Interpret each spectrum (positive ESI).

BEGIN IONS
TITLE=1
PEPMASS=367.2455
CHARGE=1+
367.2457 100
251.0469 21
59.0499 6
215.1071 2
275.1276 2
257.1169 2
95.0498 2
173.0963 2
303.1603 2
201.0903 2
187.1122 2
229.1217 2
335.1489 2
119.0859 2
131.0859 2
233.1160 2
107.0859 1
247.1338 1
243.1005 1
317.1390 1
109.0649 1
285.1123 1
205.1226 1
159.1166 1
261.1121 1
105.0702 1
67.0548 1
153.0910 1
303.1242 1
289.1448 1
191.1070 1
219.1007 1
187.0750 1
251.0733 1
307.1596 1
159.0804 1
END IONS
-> Best ion formula, uncertain: C19H36NaO5+. This ion alone may not settle the call. Elutes at 8.8 min.

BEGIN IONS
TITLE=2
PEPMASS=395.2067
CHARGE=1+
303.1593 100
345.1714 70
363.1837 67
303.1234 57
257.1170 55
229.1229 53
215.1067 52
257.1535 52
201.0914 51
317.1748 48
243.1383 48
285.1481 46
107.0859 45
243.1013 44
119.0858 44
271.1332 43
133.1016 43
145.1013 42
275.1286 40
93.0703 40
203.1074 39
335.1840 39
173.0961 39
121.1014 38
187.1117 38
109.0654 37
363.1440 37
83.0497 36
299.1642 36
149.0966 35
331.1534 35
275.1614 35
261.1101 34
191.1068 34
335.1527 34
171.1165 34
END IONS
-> Likely formula C21H30O7 ([M+H]+, ion C21H31O7+). Elutes at 8.9 min.

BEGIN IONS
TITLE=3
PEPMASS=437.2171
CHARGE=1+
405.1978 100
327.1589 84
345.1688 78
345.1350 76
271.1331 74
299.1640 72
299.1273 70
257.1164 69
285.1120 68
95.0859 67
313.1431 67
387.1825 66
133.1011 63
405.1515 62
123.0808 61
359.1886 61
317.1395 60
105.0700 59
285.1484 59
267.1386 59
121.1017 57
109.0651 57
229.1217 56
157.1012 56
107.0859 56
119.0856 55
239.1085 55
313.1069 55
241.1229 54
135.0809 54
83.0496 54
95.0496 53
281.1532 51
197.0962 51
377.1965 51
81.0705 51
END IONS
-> Losses from the precursor: C2H4O2 to 377.1965. Fragments: 387.1825 C22H27O6+, 317.1395 C18H21O5+, 271.1331 C17H19O3+, 133.1011 C10H13+, 123.0808 C8H11O+, 95.0859 C7H11+. Best ion formula, uncertain: C23H33O8+. Elutes at 8.9 min.

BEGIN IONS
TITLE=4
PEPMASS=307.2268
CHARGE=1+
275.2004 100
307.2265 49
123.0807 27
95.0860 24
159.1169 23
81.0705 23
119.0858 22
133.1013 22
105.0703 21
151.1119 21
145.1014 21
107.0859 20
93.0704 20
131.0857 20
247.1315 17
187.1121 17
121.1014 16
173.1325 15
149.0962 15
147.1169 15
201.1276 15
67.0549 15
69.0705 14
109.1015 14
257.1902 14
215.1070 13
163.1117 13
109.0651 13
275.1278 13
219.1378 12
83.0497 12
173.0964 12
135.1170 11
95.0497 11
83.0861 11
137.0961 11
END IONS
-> Losses from the precursor: CH4O to 275.2004. Fragment formulas: 123.0807 C8H11O+, 95.0860 C7H11+. Ion formula C19H31O3+; adduct and structure open. Elutes at 9.1 min.

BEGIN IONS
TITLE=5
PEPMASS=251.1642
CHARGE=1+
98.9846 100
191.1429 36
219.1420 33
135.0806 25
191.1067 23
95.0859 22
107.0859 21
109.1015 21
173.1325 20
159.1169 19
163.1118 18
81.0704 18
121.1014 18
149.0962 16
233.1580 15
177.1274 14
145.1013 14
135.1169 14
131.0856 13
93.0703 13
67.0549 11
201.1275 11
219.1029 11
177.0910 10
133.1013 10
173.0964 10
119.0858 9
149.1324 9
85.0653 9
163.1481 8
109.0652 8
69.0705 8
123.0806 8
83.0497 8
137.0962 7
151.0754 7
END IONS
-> Losses from the precursor: C2H4O2 to 191.1429. Low-mass fragments fit 173.1325 C13H17+, 163.1118 C11H15O+, 159.1169 C12H15+, 135.0806 C9H11O+, 109.1015 C8H13+, 107.0859 C8H11+, 95.0859 C7H11+, 81.0704 C6H9+. Formula: undetermined. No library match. Elutes at 9.1 min.

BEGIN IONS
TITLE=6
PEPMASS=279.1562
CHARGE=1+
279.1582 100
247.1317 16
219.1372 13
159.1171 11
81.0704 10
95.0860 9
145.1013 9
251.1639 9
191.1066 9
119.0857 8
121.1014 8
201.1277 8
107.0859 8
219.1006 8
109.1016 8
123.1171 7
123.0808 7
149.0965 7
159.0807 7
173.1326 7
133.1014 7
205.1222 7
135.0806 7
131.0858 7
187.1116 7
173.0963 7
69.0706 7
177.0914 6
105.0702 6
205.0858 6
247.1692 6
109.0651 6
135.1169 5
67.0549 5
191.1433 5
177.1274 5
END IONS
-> Losses from the precursor: CH4O to 247.1317. Best ion formula, uncertain: C14H24NaO4+. This ion alone may not settle the call. Elutes at 9.1 min.

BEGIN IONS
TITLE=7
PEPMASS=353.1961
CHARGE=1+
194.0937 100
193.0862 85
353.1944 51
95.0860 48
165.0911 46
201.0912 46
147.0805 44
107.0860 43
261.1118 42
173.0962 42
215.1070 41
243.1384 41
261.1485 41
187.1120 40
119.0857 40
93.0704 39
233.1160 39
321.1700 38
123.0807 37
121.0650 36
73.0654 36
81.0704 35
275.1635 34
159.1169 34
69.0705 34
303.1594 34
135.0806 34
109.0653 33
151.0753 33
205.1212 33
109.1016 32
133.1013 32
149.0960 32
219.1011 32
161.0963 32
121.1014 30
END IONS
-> Losses from the precursor: CH4O to 321.1700. Fragments: 193.0862 C11H13O3+, 165.0911 C10H13O2+, 147.0805 C10H11O+, 95.0860 C7H11+. Best ion formula, uncertain: C19H29O6+. Elutes at 9.2 min.

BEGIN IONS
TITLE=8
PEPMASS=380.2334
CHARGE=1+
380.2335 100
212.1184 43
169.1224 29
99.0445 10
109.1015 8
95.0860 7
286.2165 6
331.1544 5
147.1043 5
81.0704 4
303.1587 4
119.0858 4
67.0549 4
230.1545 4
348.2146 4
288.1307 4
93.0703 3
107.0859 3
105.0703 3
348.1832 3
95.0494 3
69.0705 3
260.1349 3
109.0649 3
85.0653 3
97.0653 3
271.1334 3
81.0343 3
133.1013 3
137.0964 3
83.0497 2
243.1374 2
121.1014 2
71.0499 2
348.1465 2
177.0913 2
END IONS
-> Ranked ion formulas (unconfirmed): C23H30N3O2+, score 0.84. If right, neutral C23H29N3O2, [M+H]+. Assuming C23H30N3O2+: main product ions: 286.2165 C19H28NO+, 212.1184 C13H14N3+, 169.1224 C10H17O2+, 109.1015 C8H13+, 99.0445 C5H7O2+, 95.0860 C7H11+. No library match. Elutes at 9.3 min.

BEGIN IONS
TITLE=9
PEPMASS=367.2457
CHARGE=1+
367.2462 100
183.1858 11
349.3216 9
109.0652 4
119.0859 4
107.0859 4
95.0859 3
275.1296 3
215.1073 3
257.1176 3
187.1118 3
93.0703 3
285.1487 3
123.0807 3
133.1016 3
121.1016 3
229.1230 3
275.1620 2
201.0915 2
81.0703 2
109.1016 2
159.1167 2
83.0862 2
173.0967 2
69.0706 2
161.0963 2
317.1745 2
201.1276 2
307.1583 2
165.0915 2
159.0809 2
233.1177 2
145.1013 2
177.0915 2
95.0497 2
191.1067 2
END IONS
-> Low-mass fragments fit 133.1016 C10H13+, 123.0807 C8H11O+, 121.1016 C9H13+, 119.0859 C9H11+, 109.0652 C7H9O+, 107.0859 C8H11+, 95.0859 C7H11+, 93.0703 C7H9+. Formula: undetermined. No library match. Elutes at 9.3 min.

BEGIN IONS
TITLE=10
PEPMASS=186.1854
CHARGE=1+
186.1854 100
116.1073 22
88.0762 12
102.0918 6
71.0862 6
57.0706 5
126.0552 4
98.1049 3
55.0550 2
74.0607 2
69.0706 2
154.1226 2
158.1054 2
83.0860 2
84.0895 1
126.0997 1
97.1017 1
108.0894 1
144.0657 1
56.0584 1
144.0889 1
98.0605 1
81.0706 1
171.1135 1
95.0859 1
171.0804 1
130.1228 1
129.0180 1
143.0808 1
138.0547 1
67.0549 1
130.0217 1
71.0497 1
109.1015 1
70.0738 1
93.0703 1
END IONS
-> Likely formula C11H23NO ([M+H]+, ion C11H24NO+). Elutes at 9.5 min.
Chance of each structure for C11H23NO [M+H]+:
- 0.14 N-pentylhexanamide, CCCCCNC(=O)CCCCC
- 0.03 N-methyldecanamide, CCCCCCCCCC(=O)NC
- 0.83 none of these

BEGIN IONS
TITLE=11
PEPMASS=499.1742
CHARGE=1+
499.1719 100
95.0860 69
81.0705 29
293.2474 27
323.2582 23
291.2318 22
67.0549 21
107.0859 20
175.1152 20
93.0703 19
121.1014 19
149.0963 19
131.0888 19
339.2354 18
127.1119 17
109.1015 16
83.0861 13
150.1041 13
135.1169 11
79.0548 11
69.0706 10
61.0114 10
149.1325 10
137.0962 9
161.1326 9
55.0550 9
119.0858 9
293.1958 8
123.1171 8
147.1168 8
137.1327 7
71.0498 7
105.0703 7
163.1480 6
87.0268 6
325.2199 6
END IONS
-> Low-mass fragments fit 149.0963 C10H13O+, 127.1119 C8H15O+, 121.1014 C9H13+, 107.0859 C8H11+, 95.0860 C7H11+, 93.0703 C7H9+, 81.0705 C6H9+, 67.0549 C5H7+. Formula: undetermined. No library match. Elutes at 9.5 min.

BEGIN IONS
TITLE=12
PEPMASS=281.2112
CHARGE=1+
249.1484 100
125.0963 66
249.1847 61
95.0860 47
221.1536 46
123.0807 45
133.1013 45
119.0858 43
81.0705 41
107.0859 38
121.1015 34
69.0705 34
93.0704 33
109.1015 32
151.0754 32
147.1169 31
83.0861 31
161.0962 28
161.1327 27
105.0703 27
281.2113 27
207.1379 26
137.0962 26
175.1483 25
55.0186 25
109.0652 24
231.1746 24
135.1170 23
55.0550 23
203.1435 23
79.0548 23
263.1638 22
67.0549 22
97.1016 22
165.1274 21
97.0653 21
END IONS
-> Losses from the precursor: CH4O to 249.1847. Ion formula C17H29O3+; adduct and structure open. Elutes at 9.6 min.

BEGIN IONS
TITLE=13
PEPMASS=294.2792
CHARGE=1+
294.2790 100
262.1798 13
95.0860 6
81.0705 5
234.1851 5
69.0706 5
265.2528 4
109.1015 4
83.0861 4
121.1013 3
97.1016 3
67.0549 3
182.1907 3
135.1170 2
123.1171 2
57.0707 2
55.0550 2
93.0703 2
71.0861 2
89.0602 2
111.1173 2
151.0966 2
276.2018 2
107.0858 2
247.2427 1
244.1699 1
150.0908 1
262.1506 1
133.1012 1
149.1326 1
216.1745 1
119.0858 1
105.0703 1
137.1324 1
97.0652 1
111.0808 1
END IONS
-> Ion formula C19H36NO+; adduct and structure open. Elutes at 9.8 min.

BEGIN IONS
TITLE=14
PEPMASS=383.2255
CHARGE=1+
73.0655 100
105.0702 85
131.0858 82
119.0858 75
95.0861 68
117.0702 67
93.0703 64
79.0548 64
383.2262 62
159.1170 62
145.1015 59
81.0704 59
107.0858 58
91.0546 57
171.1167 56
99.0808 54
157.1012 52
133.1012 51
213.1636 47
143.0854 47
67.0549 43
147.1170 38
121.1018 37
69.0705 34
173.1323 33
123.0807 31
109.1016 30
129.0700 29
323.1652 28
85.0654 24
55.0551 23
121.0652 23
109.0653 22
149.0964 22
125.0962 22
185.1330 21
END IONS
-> Low-mass fragments fit 131.0858 C10H11+, 119.0858 C9H11+, 117.0702 C9H9+, 105.0702 C8H9+, 95.0861 C7H11+, 93.0703 C7H9+, 79.0548 C6H7+, 73.0655 C4H9O+. Ranked ion formulas (unconfirmed): C21H35O4S+, score 0.28. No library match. Elutes at 9.9 min.

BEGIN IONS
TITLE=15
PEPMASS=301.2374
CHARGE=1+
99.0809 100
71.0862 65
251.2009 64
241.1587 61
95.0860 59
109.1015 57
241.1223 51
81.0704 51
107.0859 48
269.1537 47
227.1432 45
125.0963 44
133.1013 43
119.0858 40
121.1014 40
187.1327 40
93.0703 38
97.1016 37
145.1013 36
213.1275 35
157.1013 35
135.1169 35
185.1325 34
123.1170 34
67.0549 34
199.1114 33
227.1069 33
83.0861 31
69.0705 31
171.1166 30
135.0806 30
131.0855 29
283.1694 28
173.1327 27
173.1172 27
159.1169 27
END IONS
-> Likely formula C17H32O4 ([M+H]+, ion C17H33O4+). Elutes at 10.0 min.

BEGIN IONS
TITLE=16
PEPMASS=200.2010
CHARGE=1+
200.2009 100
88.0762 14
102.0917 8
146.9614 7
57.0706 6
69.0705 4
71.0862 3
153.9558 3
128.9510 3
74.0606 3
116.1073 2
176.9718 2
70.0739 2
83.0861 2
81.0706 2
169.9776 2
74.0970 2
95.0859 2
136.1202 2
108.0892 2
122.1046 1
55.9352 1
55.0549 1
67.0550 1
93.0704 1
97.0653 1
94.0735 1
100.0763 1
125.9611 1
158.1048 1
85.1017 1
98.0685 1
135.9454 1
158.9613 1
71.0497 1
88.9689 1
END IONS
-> Tentatively Dodecanamide, CCCCCCCCCCCC(N)=O or a related isomer (C12H25NO, [M+H]+). Elutes at 10.1 min.
Chance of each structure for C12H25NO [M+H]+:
- 0.61 Dodecanamide, CCCCCCCCCCCC(N)=O
- 0.39 none of these

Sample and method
Source given for the study: dissolved organic matter
Mass spectrometer: Q Exactive Plus
Preparation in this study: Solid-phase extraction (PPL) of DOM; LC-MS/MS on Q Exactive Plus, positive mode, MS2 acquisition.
Material: dissolved organic matter, PPL extract
Data set: NIOZ data for DOM interlaboratory study
Keywords: NIOZ DOM interlaboratory study data
Repository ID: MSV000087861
